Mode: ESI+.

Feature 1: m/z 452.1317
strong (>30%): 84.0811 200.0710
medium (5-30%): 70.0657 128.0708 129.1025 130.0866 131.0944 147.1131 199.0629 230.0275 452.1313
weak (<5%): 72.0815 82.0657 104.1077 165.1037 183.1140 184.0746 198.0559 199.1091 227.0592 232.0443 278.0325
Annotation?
Small ions: 147.1131 C6H15N2O2+, 130.0866 C6H12NO2+, 129.1025 C6H13N2O+, 128.0708 C6H10NO2+, 84.0811 C5H10N+, 70.0657 C4H8N+. No formula scored well. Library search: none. Observed at 223 s.

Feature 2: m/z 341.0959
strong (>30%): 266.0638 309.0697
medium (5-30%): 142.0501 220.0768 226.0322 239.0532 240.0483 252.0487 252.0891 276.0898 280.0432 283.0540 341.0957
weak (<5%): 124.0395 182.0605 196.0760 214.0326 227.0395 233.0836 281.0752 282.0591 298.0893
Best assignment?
Tentative composition C18H17N2O3S+. (p = 0.60). Observed at 247 s.
Fragment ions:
- 142.0501 C6H8NO3+
- 220.0768 C15H10NO+
- 226.0322 C13H8NOS+
- 239.0532 C15H11OS+
- 240.0483 C14H10NOS+
- 252.0487 C15H10NOS+ loss of C3H7NO2
- 266.0638 C16H12NOS+ loss of C2H5NO2
- 276.0898 C17H12N2O2+•
- 280.0432 C16H10NO2S+ loss of C2H7NO
- 283.0540 C15H11N2O2S+ loss of C3H6O
- 309.0697 C17H13N2O2S+ loss of CH4O
- 341.0957 precursor

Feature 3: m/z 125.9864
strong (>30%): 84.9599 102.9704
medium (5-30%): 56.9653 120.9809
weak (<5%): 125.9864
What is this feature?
Likely calcium adduct ion: CaC3H4NO2+. (p = 0.65). Observed at 252 s.

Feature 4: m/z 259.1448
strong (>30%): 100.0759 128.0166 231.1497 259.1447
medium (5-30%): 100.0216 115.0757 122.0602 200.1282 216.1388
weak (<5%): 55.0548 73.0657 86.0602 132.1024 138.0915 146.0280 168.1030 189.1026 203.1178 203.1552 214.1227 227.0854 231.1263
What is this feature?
Tentative composition C15H19N2O2+. A better scan would help confirm this. (p = 0.72). Observed at 234 s.
Fragment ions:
- 100.0759 C5H10NO+
- 115.0757 C6H11O2+
- 122.0602 C7H8NO+
- 138.0915 C8H12NO+
- 189.1026 C11H13N2O+ loss of C4H6O
- 214.1227 C14H16NO+ loss of CH3NO
- 216.1388 C14H18NO+ loss of HNCO
- 231.1497 C14H19N2O+ loss of CO
- 259.1447 precursor

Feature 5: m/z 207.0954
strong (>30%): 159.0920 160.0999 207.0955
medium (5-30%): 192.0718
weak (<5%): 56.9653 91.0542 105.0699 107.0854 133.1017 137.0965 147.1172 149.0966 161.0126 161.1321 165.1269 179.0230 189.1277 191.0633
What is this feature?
Likely formula C11H14N2S ([M+H]+, ion C11H15N2S+). (p = 0.78). Observed at 228 s.
Fragment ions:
- 147.1172 C11H15+ loss of N2S
- 159.0920 C10H11N2+ loss of CH4S
- 160.0999 C10H12N2+•
- 192.0718 C10H12N2S+•
- 207.0955 precursor

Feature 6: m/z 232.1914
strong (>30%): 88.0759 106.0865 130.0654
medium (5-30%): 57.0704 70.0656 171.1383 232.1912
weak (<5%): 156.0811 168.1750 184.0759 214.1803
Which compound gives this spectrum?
The ion is C12H26NO3+. Likely class: Fatty Acyls. (p = 1.00). Observed at 233 s.
Fragment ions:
- 57.0704 C4H9+
- 70.0656 C4H8N+
- 88.0759 C4H10NO+
- 106.0865 C4H12NO2+
- 171.1383 C10H19O2+ loss of C2H7NO
- 232.1912 precursor

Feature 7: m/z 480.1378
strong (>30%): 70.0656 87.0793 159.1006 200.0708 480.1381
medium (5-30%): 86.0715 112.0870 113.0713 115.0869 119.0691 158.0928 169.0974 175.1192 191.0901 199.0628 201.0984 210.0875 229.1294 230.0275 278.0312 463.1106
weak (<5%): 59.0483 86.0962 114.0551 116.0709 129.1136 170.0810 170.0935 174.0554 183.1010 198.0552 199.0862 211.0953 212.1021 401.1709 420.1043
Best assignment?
Neutral losses: NH3 to 463.1106. Small ions: 170.0810 C8H12NO3+, 169.0974 C8H13N2O2+, 158.0928 C6H12N3O2+, 129.1136 C5H13N4+, 116.0709 C5H10NO2+, 115.0869 C5H11N2O+, 113.0713 C5H9N2O+, 112.0870 C5H10N3+, 86.0715 C3H8N3+, 70.0656 C4H8N+. Formula candidates: C20H26N5O5S2+ 0.31. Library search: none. Observed at 225 s.

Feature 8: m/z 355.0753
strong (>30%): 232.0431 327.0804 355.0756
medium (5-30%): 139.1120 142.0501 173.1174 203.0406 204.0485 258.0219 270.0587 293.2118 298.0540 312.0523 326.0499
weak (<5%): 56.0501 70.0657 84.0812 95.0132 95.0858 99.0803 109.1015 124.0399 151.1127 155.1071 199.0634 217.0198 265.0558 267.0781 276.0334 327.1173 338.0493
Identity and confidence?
Likely formula C18H14N2O4S ([M+H]+, ion C18H15N2O4S+). (p = 0.73). Observed at 248 s.
Fragment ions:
- 95.0132 C5H3O2+
- 142.0501 C6H8NO3+
- 204.0485 C11H10NOS+
- 232.0431 C12H10NO2S+
- 258.0219 C13H8NO3S+ loss of C5H7NO
- 270.0587 C15H12NO2S+ loss of C3H3NO2
- 298.0540 C16H12NO3S+ loss of C2H3NO
- 327.0804 C17H15N2O3S+ loss of CO
- 355.0756 precursor

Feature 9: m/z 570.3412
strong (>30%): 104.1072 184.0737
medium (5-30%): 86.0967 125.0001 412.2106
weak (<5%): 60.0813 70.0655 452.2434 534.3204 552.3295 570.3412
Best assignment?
Tentatively the lipid LPC 18:1;O3 (C26H52NO10P, [M+H]+). (p = 0.95). Observed at 225 s.
Fragment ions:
- 60.0813 C3H10N+
- 86.0967 C5H12N+
- 104.1072 C5H14NO+
- 125.0001 C2H6O4P+
- 184.0737 C5H15NO4P+
- 412.2106 C17H35NO8P+
- 552.3295 C26H51NO9P+ loss of H2O
- 570.3412 precursor

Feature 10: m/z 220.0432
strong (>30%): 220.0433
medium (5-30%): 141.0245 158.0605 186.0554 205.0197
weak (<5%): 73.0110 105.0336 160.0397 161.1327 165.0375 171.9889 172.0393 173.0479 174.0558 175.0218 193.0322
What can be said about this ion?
Reads as metal adduct ion. (p = 0.62). Observed at 237 s.

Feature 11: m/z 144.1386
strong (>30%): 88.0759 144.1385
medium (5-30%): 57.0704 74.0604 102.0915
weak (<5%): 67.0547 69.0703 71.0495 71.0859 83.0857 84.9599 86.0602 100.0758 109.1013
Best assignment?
Tentative composition C8H18NO+. The call may need more than this one scan. (p = 0.59). Observed at 240 s.
Fragment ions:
- 57.0704 C4H9+ loss of C4H9NO
- 71.0495 C4H7O+ loss of C4H11N
- 74.0604 C3H8NO+ loss of C5H10
- 88.0759 C4H10NO+ loss of C4H8
- 102.0915 C5H12NO+ loss of C3H6
- 144.1385 precursor
Candidates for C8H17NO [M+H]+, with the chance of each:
- Octanamide, CCCCCCCC(N)=O 0.26
- something else 0.74

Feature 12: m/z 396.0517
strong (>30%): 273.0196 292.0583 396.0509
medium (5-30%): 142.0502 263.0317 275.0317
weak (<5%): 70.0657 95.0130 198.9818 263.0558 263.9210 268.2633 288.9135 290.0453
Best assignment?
Small ions: 142.0502 C6H8NO3+. Formula candidates: C15H19KNO7S+ 0.48; C18H15NNaO6S+ 0.16. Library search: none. Observed at 252 s.

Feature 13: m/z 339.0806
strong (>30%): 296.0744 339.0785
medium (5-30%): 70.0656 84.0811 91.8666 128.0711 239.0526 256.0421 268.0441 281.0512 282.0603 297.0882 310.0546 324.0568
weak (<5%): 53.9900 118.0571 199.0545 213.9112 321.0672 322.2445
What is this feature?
Neutral losses: HNCO to 296.0744. Small ions: 128.0711 C6H10NO2+, 84.0811 C5H10N+, 70.0656 C4H8N+. No formula scored well. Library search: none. Observed at 221 s.

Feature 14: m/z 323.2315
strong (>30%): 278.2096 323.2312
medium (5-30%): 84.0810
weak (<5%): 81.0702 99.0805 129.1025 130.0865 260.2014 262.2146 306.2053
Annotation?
Likely formula C16H32N2O3 ([M+Na]+, ion C16H32N2NaO3+). Another ion of the same compound would help confirm this. (p = 0.78). Observed at 254 s.
Fragment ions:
- 84.0810 C5H10N+
- 129.1025 C6H13N2O+
- 262.2146 C15H29NNaO+ loss of CH3NO2
- 278.2096 C15H29NNaO2+ loss of CH3NO
- 323.2312 precursor

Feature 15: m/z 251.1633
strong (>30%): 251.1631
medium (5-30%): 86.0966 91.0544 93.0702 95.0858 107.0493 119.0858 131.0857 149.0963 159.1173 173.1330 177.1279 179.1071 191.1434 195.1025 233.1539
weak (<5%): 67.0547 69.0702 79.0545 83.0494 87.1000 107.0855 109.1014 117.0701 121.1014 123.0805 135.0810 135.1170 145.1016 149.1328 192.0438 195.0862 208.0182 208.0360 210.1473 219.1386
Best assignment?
Neutral losses: H2O to 233.1539. Small ions: 173.1330 C13H17+, 159.1173 C12H15+, 149.1328 C11H17+, 149.0963 C10H13O+, 145.1016 C11H13+, 135.1170 C10H15+, 135.0810 C9H11O+, 131.0857 C10H11+, 123.0805 C8H11O+, 121.1014 C9H13+, 119.0858 C9H11+, 117.0701 C9H9+, 109.1014 C8H13+, 107.0855 C8H11+, 107.0493 C7H7O+, 95.0858 C7H11+, 93.0702 C7H9+, 91.0544 C7H7+, 86.0966 C5H12N+, 83.0494 C5H7O+, 79.0545 C6H7+, 69.0702 C5H9+, 67.0547 C5H7+. No formula scored well. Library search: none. Observed at 245 s.

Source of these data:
Organism listed for the study: Bacteria
MS platform: Q Exactive
This injection: strain: JB182; treatment: iron added
Data set: Cheese culture extracts 20190516
Tags: cheese, bacteria, siderophore
